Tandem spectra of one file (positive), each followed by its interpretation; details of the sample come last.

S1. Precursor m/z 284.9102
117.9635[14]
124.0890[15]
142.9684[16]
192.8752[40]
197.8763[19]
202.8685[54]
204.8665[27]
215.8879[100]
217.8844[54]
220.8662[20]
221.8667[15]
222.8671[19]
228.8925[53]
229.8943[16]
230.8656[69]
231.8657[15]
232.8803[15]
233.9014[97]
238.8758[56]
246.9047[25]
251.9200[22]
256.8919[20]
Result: Likely inorganic or metal-containing ion. This scan alone may not settle the call. Estimated probability 0.78. Eluted at 10.0 min.

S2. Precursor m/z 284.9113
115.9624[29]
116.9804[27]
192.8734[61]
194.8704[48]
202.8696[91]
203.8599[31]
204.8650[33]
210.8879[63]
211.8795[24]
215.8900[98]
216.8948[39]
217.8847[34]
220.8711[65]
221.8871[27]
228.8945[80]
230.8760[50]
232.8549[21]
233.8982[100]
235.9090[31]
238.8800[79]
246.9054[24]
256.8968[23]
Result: Likely inorganic or metal-containing ion. This scan alone may not settle the call. Estimated probability 0.78. Eluted at 10.0 min.

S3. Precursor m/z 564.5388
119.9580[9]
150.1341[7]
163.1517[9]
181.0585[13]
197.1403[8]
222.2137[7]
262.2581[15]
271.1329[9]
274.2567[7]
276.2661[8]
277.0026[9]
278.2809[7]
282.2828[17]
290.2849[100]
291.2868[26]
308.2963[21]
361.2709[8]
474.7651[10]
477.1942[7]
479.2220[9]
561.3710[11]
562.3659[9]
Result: C36H70NO3+; most likely C36H69NO3 as [M+H]+. No structure assigned. This scan alone may not settle the call. Estimated probability 0.92. Eluted at 10.1 min.
Peak assignments: m/z 290.2849 C20H36N+; m/z 308.2963 C20H38NO+

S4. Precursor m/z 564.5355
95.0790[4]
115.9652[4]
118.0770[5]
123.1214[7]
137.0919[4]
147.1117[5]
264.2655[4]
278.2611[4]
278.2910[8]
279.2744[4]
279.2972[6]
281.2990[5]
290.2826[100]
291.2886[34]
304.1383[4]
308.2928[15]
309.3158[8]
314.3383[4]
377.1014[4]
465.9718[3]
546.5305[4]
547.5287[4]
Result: C36H70NO3+; most likely C36H69NO3 as [M+H]+. No structure assigned. Estimated probability 0.99. Eluted at 10.1 min.
Peak assignments: m/z 290.2826 C20H36N+; m/z 308.2928 C20H38NO+; m/z 309.3158 C21H41O+

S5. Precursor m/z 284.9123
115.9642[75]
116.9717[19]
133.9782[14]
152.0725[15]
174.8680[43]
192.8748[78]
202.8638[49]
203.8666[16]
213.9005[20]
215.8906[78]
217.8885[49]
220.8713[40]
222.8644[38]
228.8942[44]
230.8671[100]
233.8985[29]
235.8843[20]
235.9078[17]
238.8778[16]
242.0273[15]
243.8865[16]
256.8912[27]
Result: Likely inorganic or metal-containing ion. This scan alone may not settle the call. Estimated probability 0.78. Eluted at 10.1 min.

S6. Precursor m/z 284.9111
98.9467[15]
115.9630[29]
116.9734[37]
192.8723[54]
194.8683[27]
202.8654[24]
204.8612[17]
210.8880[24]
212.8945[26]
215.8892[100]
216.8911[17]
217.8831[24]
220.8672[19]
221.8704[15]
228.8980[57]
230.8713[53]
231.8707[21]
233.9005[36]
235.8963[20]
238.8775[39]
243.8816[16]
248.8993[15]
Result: Likely inorganic or metal-containing ion. Estimated probability 0.80. Eluted at 10.2 min.

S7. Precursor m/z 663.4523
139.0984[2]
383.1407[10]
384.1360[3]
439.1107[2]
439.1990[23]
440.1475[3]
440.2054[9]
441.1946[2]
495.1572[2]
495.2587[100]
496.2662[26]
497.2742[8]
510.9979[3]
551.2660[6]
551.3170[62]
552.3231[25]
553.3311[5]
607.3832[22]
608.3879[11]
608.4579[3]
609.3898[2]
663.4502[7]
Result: Ion formula C42H64O4P+; adduct and structure open. This scan alone may not settle the call. Much of the strong signal is not assigned to this ion. Eluted at 10.4 min.

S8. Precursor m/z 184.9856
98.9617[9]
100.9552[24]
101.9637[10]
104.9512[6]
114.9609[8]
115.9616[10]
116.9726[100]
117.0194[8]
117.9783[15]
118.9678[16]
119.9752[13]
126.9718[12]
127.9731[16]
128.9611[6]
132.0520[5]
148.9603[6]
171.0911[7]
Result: Likely inorganic or metal-containing ion. Estimated probability 0.80. Eluted at 10.4 min.

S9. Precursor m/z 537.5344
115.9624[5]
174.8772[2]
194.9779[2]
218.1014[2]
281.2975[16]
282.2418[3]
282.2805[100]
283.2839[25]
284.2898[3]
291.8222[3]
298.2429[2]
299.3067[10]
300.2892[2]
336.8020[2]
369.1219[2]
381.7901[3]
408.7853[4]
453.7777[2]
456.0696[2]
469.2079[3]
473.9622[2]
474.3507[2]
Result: [M+H]+ of C34H68N2O2; a weak lead is N-[2-(hexadecanoylamino)ethyl]hexadecanamide, CCCCCCCCCCCCCCCC(=O)NCCNC(=O)CCCCCCCCCCCCCCC or something close to it. Likely class: Fatty Acyls. This scan alone may not settle the call. Estimated probability 0.59. Eluted at 10.4 min.
Peak assignments: m/z 281.2975 C18H37N2+; m/z 282.2805 C18H36NO+; m/z 299.3067 C18H39N2O+
Candidates for C34H68N2O2 [M+H]+, with the chance of each: N-[2-(hexadecanoylamino)ethyl]hexadecanamide, CCCCCCCCCCCCCCCC(=O)NCCNC(=O)CCCCCCCCCCCCCCC 59%; not listed 41%

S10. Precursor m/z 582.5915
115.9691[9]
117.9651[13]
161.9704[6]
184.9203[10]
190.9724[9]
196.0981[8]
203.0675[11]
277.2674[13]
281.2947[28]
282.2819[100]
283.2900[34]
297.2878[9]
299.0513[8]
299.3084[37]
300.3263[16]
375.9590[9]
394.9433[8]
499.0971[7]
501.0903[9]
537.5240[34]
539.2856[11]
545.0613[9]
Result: Tentative composition C36H76N3O2+. This scan alone may not settle the call. Eluted at 10.4 min.

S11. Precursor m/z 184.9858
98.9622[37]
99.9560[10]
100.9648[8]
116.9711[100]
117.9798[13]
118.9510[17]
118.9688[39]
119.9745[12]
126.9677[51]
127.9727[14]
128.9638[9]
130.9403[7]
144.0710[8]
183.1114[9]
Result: Likely inorganic or metal-containing ion. Estimated probability 0.80. Eluted at 10.6 min.

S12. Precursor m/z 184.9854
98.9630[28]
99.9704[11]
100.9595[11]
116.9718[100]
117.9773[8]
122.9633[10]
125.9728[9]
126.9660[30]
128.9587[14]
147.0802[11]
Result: Likely inorganic or metal-containing ion. Estimated probability 0.80. Eluted at 10.7 min.

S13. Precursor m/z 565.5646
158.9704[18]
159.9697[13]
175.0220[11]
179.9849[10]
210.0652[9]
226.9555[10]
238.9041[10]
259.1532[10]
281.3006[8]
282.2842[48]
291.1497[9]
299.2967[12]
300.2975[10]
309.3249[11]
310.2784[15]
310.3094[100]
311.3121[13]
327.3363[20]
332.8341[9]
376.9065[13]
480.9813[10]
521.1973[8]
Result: Tentative composition C36H73N2O2+. Much of the strong signal is not assigned to this ion. Eluted at 11.5 min.

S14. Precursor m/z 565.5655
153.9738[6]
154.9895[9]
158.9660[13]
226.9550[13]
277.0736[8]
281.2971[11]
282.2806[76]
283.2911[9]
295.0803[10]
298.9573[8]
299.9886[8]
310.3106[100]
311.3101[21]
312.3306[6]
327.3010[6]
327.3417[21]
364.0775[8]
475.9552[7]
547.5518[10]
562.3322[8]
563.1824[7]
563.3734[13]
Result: Tentative composition C36H73N2O2+. Estimated probability 0.81. Eluted at 11.5 min.
Peak assignments: m/z 281.2971 C18H37N2+; m/z 282.2806 C18H36NO+; m/z 310.3106 C20H40NO+; m/z 327.3010 C19H39N2O2+
Candidates for C36H72N2O2 [M+H]+, with the chance of each: N-[2-(hexadecanoylamino)ethyl]octadecanamide, CCCCCCCCCCCCCCCCCC(=O)NCCNC(=O)CCCCCCCCCCCCCCC 20%; N-[4-(hexadecanoylamino)butyl]hexadecanamide, CCCCCCCCCCCCCCCC(=O)NCCCCNC(=O)CCCCCCCCCCCCCCC 15%; not listed 65%

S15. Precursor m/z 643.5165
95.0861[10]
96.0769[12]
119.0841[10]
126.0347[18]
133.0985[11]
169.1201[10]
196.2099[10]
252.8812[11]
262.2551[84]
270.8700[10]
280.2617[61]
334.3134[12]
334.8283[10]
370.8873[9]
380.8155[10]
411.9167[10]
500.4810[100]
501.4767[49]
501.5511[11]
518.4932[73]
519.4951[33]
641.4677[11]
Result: Tentative composition C36H72N2O5P+. Estimated probability 0.57. Eluted at 12.2 min.
Peak assignments: m/z 95.0861 C7H11+; m/z 133.0985 C5H13N2O2+; m/z 262.2551 C18H32N+; m/z 280.2617 C18H34NO+; m/z 334.3134 C22H40NO+; m/z 500.4810 C34H62NO+ loss of C2H10NO4P; m/z 518.4932 C34H64NO2+ loss of C2H8NO3P

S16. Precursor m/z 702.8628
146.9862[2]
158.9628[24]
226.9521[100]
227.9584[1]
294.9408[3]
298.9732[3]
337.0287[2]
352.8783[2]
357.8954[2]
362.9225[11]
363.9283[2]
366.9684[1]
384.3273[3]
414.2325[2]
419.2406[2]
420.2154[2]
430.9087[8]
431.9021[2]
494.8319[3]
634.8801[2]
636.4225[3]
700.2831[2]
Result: Reads as salt cluster ion (C7H14O21P2Na9+). This scan alone may not settle the call. Estimated probability 0.77. Eluted at 12.3 min.

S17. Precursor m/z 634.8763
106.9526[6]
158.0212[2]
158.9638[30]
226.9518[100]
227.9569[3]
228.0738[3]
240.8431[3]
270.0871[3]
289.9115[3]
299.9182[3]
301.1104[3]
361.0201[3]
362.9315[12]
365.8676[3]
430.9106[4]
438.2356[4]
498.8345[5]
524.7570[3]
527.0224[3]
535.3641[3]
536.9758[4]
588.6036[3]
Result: Likely inorganic or metal-containing ion. Estimated probability 0.80. Eluted at 12.3 min.

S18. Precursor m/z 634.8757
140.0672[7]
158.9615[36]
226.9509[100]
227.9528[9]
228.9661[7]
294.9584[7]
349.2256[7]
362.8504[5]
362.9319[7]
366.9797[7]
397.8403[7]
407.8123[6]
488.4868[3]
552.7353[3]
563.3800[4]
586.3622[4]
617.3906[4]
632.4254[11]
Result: Likely inorganic or metal-containing ion. This scan alone may not settle the call. Estimated probability 0.78. Eluted at 12.3 min.

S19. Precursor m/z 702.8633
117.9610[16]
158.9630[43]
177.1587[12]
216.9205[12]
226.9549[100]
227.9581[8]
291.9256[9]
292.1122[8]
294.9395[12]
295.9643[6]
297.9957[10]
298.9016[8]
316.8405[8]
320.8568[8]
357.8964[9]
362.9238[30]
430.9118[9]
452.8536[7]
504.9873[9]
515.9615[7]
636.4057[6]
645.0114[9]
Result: Reads as salt cluster ion (C7H14O21P2Na9+). This scan alone may not settle the call. Estimated probability 0.79. Eluted at 12.3 min.

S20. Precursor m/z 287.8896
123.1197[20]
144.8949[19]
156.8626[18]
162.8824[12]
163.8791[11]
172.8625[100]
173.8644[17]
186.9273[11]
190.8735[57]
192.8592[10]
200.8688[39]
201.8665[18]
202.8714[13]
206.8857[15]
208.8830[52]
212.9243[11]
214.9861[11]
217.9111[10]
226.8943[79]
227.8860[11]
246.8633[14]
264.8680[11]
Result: Tentative composition C4H5Cl2KNO5S+. Much of the strong signal is not assigned to this ion. Eluted at 12.6 min.

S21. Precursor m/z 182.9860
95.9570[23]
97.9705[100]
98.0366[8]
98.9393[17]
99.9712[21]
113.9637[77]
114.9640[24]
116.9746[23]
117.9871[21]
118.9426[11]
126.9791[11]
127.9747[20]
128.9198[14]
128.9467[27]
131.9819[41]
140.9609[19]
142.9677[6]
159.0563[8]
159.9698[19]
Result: Likely inorganic or metal-containing ion. This scan alone may not settle the call. Estimated probability 0.77. Eluted at 13.0 min.

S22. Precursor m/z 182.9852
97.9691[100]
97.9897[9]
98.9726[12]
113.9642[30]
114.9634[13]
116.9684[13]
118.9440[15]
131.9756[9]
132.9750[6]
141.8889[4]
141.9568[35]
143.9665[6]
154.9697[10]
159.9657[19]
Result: Likely inorganic or metal-containing ion. Estimated probability 0.80. Eluted at 13.1 min.

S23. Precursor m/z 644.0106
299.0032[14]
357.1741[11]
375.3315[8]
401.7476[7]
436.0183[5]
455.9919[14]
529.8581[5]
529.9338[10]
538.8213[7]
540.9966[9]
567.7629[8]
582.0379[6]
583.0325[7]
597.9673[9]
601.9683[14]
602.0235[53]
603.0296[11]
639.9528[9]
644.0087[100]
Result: Losses from the precursor: C3H6 to 601.9683, C2H6O to 597.9673. Eluted at 13.4 min.

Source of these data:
Organism: Oculina patagonica
Instrument: maXis
Setting: 28 °C
Method: C18 reversed phase, ESI positive, maXis Q-TOF
Treatment: uninfected control
Material: coral tissue
Data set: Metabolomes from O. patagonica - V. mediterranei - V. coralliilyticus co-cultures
